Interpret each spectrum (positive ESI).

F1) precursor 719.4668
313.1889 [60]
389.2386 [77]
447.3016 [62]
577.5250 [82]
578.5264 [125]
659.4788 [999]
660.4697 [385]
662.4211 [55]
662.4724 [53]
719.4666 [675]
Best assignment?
Ion formula probably C36H72KO11+. Another ion of the same compound would help confirm this. Retention time: 558 s.

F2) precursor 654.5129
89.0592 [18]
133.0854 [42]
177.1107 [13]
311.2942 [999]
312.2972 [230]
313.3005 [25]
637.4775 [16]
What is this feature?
[M+NH4]+ of C34H68O10; probably CCCCCCCCCCCCCCCCCC(=O)OCCOCCOCCOCCOCCOCCOCCOCCO or a near isomer. Likely class: Fatty Acyls. Retention time: 557 s.
Annotated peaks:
- 311.2942 C20H39O2+
Possible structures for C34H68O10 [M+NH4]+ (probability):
- CCCCCCCCCCCCCCCCCC(=O)OCCOCCOCCOCCOCCOCCOCCOCCO 74%
- not listed 26%

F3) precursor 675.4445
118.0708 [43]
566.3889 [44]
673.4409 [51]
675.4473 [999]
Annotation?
Ion formula C34H68KO10+; adduct and structure open. Another ion of the same compound would help confirm this. Retention time: 556 s.

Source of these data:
Instrument: maXis
This injection: treatment: Tyrosocholic acid; setting: bioreactor; time: 0 h
Data set: Bile Acid Bioreactor Samples
Tags: Bile Acids
